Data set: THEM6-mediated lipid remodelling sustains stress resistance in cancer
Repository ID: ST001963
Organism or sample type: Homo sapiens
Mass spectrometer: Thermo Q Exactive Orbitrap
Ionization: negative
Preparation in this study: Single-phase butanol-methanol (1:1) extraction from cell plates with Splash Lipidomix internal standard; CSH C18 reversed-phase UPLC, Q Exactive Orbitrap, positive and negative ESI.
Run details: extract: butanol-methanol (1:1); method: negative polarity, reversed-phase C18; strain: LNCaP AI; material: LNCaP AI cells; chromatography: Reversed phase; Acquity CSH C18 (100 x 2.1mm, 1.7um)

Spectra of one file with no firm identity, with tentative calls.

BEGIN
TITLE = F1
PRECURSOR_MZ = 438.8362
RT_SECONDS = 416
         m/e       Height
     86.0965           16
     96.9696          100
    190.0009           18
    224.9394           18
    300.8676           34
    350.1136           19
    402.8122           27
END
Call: Reads as inorganic or metal-containing ion.

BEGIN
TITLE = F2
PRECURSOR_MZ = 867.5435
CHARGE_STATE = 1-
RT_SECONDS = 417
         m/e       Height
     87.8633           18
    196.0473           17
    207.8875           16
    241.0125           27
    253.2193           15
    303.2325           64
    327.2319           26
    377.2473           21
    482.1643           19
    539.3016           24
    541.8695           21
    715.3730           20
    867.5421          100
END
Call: Likely the lipid PI O-38:6 (C47H81O12P, [M-H]-).
Peaks:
241.0125: C6H10O8P-
303.2325: C20H31O2-
327.2319: C15H36O5P-
377.2473: C19H38O5P-
539.3016: C25H48O10P-
867.5421: C47H80O12P- precursor

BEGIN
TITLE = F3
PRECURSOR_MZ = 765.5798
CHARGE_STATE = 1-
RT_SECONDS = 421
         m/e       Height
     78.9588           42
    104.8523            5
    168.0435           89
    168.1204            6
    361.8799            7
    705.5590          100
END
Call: Tentative composition C40H82N2O9P-.
Peaks:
78.9588: O3P-
168.0435: C4H11NO4P-

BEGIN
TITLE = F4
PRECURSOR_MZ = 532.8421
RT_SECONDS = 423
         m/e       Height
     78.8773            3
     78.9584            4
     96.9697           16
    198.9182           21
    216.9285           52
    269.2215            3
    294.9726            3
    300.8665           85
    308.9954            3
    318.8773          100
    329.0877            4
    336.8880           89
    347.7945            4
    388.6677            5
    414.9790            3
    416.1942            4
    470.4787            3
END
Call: Reads as inorganic or metal-containing ion.

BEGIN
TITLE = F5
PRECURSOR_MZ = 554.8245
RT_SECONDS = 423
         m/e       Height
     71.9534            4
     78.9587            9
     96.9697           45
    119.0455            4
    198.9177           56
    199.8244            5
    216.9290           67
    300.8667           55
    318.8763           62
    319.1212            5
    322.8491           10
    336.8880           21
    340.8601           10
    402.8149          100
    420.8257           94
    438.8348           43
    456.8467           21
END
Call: Reads as inorganic or metal-containing ion.

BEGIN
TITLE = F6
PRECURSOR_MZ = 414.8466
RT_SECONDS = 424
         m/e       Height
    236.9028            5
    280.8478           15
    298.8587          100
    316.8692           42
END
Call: Reads as inorganic or metal-containing ion.

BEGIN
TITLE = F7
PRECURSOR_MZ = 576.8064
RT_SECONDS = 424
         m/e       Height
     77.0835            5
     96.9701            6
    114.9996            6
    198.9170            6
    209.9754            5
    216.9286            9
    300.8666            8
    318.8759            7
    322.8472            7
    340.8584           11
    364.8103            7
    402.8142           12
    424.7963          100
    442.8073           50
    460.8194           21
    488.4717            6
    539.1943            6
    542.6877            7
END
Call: Reads as inorganic or metal-containing ion.

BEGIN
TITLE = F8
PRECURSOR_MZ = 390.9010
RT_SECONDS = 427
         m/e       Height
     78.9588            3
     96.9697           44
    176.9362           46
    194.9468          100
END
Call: Reads as inorganic or metal-containing ion.

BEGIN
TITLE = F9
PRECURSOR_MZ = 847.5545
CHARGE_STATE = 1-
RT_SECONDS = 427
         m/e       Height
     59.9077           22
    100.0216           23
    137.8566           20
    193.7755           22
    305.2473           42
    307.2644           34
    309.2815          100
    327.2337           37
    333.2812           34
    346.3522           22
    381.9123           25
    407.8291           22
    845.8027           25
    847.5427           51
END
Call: Tentative composition C48H80O10P-.

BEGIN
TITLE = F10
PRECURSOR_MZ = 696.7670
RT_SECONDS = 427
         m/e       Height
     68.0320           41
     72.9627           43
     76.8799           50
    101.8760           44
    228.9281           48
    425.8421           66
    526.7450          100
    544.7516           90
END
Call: Reads as inorganic or metal-containing ion.

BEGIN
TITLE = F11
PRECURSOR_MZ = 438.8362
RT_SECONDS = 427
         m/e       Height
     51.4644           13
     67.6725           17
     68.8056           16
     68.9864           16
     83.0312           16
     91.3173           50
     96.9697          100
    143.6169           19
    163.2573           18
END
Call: Reads as inorganic or metal-containing ion. This scan alone may not settle the call.

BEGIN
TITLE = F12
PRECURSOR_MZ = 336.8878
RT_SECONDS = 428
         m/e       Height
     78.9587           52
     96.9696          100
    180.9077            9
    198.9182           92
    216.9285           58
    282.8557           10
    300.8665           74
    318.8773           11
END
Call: Reads as inorganic or metal-containing ion.

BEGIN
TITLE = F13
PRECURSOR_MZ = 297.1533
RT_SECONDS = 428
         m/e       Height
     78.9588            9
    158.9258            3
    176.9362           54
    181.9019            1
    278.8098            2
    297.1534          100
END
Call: Reads as inorganic or metal-containing ion.

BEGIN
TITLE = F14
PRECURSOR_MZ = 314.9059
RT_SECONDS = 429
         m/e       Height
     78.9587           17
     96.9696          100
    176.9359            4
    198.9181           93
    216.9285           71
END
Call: Reads as inorganic or metal-containing ion.

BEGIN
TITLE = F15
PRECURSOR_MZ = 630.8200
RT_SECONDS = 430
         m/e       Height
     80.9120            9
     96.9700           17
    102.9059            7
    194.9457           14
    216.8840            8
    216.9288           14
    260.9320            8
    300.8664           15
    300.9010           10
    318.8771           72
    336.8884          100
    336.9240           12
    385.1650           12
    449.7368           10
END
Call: Reads as inorganic or metal-containing ion.

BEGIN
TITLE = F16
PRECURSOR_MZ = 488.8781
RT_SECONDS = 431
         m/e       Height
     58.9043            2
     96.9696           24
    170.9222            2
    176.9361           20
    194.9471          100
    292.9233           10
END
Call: Reads as inorganic or metal-containing ion.

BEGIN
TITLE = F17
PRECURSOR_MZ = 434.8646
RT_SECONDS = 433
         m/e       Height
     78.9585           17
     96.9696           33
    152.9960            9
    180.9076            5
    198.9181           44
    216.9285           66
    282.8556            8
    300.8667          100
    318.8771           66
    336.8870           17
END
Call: Reads as inorganic or metal-containing ion.

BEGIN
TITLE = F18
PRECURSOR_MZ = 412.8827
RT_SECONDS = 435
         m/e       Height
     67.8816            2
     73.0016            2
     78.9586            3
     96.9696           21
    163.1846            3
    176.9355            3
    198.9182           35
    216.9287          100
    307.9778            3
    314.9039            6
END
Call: Reads as inorganic or metal-containing ion.

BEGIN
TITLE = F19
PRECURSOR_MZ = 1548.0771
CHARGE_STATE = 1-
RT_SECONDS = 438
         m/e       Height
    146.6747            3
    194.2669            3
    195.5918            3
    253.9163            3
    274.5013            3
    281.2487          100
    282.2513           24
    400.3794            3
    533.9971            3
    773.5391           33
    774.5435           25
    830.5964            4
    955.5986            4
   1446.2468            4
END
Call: Tentative composition C84H157O20P2-.
Peaks:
281.2487: C18H33O2-

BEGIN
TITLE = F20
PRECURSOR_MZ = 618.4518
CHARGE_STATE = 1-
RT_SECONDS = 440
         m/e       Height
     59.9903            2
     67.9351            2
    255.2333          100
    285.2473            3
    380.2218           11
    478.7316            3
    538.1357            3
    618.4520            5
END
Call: Tentative composition C33H65NO7P-.
Peaks:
255.2333: C16H31O2-
380.2218: C17H35NO6P-
618.4520: C33H65NO7P- precursor

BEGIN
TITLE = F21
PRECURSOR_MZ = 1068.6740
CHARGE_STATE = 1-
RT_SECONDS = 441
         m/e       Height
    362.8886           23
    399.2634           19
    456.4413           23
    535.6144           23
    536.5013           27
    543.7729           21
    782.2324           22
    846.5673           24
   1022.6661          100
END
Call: Tentative composition C53H98NO20-.
Peaks:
399.2634: C21H37NO6-•
456.4413: C28H58NO3-
1022.6661: C52H96NO18- loss of CH2O2

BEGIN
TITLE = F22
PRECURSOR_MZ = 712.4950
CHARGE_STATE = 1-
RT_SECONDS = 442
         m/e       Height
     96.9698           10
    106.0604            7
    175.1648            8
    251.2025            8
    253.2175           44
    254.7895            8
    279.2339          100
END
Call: Ion C39H71NO8P-, likely [M-H]- of C39H72NO8P; structure open.
Peaks:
96.9698: H2O4P-
251.2025: C16H27O2-
253.2175: C16H29O2-
279.2339: C18H31O2-

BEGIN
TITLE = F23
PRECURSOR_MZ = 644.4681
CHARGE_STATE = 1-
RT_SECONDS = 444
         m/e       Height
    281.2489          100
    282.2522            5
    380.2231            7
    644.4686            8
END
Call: A weak lead: PE O-30:2, C35H68NO7P, [M-H]-.
Peaks:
281.2489: C18H33O2-
644.4686: C35H67NO7P- precursor

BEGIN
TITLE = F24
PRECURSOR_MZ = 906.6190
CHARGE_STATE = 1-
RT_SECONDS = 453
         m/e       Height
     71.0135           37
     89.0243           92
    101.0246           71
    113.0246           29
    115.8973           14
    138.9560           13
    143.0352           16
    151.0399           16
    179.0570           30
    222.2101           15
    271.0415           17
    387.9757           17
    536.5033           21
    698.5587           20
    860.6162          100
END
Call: Composition C47H88NO15-; not identified further.
Peaks:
71.0135: C3H3O2-
89.0243: C3H5O3-
101.0246: C4H5O3-
113.0246: C5H5O3-
143.0352: C6H7O4-
151.0399: C8H7O3-
179.0570: C6H11O6-
536.5033: C34H66NO3-
698.5587: C40H76NO8-

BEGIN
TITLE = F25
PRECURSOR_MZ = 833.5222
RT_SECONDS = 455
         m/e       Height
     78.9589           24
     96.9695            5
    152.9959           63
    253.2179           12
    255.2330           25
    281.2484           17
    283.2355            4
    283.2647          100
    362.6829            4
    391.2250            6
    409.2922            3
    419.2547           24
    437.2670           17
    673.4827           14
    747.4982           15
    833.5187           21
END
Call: Tentative composition C43H78O13P-.
Peaks:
78.9589: O3P-
96.9695: H2O4P-
152.9959: C3H6O5P-
253.2179: C16H29O2-
255.2330: C16H31O2-
281.2484: C18H33O2-
283.2647: C18H35O2-
391.2250: C19H36O6P-
437.2670: C21H42O7P-
673.4827: C37H70O8P- loss of C6H8O5
833.5187: C43H78O13P- precursor
